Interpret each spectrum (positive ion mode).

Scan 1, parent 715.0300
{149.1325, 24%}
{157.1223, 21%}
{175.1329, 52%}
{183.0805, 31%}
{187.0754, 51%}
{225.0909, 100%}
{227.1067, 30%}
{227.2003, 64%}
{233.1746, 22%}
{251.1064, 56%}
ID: Unknown. RT 3852 s.

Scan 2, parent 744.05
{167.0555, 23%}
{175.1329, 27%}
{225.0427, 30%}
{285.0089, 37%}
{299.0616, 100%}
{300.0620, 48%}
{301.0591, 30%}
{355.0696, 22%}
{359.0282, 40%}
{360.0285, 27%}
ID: Reads as siloxane background ion. (p = 0.95). RT 3853 s.

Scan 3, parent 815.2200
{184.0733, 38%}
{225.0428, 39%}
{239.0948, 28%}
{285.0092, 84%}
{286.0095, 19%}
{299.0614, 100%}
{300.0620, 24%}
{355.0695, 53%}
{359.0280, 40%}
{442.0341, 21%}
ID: Reads as siloxane background ion. (p = 0.95). RT 3853 s.

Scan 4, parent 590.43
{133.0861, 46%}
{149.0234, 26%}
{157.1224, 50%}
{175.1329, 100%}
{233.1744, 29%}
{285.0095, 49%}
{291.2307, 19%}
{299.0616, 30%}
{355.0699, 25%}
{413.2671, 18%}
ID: Not annotated. RT 3853 s.

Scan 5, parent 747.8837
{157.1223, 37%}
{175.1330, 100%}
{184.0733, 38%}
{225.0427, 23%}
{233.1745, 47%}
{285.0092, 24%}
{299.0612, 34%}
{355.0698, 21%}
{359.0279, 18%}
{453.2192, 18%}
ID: Not annotated. RT 3857 s.

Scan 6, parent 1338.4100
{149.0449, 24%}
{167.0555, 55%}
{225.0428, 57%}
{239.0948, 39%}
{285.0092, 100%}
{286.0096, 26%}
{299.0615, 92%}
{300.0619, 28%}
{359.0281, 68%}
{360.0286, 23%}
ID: Reads as siloxane background ion. (p = 0.95). RT 3857 s.

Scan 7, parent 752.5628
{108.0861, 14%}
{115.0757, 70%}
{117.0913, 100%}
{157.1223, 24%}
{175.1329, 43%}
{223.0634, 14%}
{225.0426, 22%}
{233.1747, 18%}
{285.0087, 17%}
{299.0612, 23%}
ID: Small ions: 117.0913 C6H13O2+, 115.0757 C6H11O2+. RT 3857 s.

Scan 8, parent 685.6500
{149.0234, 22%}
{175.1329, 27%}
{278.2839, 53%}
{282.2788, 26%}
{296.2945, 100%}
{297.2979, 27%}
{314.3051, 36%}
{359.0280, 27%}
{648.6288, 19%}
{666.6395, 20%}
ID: Not annotated. RT 3858 s.

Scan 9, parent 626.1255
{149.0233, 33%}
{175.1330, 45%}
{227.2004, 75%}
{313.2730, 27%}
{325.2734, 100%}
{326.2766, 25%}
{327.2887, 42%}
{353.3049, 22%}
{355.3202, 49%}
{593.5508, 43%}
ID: No annotation. RT 3858 s.

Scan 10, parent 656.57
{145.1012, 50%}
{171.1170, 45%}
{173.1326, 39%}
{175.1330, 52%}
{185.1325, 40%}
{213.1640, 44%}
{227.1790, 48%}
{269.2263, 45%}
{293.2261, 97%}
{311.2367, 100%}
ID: Small ions: 173.1326 C13H17+, 171.1170 C13H15+, 145.1012 C11H13+. RT 3858 s.

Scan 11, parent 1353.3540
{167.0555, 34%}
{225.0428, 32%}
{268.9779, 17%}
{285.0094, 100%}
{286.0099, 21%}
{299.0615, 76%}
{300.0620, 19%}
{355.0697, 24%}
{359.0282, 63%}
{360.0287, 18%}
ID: Reads as siloxane background ion. (p = 0.95). RT 3858 s.

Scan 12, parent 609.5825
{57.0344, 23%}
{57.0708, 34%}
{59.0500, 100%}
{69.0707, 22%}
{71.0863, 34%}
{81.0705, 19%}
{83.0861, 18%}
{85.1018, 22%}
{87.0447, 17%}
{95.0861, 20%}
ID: Small ions: 95.0861 C7H11+, 87.0447 C4H7O2+, 85.1018 C6H13+, 83.0861 C6H11+, 81.0705 C6H9+, 71.0863 C5H11+, 69.0707 C5H9+, 59.0500 C3H7O+. RT 3858 s.

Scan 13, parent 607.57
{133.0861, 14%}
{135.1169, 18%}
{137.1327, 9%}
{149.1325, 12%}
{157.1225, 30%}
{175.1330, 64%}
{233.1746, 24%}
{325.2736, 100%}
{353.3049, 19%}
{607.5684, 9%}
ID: Small ions: 137.1327 C10H17+, 135.1169 C10H15+. RT 3859 s.

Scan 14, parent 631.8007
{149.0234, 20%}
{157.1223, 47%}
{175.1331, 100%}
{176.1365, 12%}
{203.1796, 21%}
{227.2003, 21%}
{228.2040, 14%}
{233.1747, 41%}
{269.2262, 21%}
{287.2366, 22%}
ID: Unassigned. RT 3860 s.

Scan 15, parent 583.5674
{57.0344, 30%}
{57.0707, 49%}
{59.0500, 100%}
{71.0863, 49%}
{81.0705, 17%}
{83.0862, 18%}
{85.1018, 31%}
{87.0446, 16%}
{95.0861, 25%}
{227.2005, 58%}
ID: Small ions: 95.0861 C7H11+, 87.0446 C4H7O2+, 85.1018 C6H13+, 83.0862 C6H11+, 81.0705 C6H9+, 71.0863 C5H11+, 59.0500 C3H7O+. RT 3860 s.

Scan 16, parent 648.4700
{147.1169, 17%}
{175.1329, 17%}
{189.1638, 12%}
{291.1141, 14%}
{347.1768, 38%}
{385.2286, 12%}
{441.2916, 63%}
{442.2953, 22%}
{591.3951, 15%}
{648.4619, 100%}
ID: Small ions: 147.1169 C11H15+. RT 3861 s.

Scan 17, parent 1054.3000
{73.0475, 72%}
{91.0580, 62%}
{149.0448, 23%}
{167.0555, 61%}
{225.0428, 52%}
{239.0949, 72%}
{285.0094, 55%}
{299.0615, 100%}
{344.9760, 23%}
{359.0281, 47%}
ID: Reads as siloxane background ion. (p = 0.95). RT 3861 s.

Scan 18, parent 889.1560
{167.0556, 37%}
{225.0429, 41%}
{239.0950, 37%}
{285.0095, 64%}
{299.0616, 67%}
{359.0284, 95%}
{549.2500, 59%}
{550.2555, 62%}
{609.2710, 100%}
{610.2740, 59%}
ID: Reads as siloxane background ion. (p = 0.95). RT 3862 s.

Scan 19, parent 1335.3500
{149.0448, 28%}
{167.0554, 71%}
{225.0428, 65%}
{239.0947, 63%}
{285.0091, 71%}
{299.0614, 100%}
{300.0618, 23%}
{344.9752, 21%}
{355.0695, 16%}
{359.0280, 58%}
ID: Reads as siloxane background ion. (p = 0.95). RT 3863 s.

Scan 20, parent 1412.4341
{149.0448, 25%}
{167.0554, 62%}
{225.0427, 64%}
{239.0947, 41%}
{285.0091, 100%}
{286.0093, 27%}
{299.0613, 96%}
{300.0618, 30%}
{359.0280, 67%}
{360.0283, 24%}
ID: Reads as siloxane background ion. (p = 0.95). RT 3863 s.

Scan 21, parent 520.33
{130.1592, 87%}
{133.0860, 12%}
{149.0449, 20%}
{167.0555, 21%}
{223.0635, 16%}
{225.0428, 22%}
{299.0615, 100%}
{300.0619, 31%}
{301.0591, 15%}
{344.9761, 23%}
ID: Reads as siloxane background ion. (p = 0.95). RT 3863 s.

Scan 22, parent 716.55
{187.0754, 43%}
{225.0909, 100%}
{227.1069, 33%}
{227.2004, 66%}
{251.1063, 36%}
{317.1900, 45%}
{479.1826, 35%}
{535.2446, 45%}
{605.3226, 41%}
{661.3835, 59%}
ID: No confident match or formula. RT 3865 s.

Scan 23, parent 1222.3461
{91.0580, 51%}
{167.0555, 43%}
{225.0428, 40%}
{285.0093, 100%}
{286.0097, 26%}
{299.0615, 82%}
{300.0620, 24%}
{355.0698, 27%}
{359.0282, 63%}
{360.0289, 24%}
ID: Reads as siloxane background ion. (p = 0.95). RT 3866 s.

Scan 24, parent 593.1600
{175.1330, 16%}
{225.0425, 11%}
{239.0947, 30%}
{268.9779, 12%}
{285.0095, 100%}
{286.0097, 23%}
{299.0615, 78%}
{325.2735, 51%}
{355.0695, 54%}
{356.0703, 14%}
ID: Reads as siloxane background ion. (p = 0.95). RT 3867 s.

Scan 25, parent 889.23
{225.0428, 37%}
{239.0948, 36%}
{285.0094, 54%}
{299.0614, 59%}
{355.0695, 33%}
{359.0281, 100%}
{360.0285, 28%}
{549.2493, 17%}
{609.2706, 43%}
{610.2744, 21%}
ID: Reads as siloxane background ion. (p = 0.95). RT 3867 s.

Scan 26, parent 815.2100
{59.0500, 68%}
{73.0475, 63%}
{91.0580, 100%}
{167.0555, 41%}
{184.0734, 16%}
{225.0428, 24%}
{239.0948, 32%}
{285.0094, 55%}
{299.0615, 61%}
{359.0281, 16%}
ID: Reads as siloxane background ion. (p = 0.95). RT 3867 s.

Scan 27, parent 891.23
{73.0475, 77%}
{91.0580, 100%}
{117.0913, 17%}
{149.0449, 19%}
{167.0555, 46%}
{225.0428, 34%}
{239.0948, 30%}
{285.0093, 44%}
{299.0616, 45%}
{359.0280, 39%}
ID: Reads as siloxane background ion. (p = 0.95). RT 3867 s.

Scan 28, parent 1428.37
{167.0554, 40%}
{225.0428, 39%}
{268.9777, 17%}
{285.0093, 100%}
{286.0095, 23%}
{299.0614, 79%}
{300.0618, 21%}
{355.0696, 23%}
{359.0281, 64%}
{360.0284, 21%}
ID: Reads as siloxane background ion. (p = 0.95). RT 3868 s.

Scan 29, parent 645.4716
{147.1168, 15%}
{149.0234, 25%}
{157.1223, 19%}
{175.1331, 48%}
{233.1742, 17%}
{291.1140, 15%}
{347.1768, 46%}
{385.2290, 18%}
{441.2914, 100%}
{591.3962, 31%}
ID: No annotation. RT 3868 s.

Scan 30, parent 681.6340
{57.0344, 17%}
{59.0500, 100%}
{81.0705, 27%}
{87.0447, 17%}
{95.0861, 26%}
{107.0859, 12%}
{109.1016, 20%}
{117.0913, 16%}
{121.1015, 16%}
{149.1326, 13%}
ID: Small ions: 149.1326 C11H17+, 121.1015 C9H13+, 117.0913 C6H13O2+, 109.1016 C8H13+, 107.0859 C8H11+, 95.0861 C7H11+, 87.0447 C4H7O2+, 81.0705 C6H9+, 59.0500 C3H7O+. RT 3869 s.

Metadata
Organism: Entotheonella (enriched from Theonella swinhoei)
Acquired on: Q Exactive
Dataset: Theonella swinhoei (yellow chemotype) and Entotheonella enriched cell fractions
